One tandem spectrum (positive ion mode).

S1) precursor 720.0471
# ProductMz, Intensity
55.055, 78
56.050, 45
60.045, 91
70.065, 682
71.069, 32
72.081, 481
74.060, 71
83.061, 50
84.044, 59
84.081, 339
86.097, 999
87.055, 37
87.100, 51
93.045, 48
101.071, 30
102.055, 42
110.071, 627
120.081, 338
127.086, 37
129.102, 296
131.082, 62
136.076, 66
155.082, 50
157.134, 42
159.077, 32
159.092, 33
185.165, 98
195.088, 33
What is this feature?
Low-mass fragments fit 110.071 C5H8N3+, 86.097 C5H12N+, 70.065 C4H8N+. Often a marker: 110.071 (histidine immonium), 86.097 (leucine or isoleucine immonium), 70.065 (proline immonium); isomers are possible. No formula scored well. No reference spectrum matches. Retention 4.4 min.
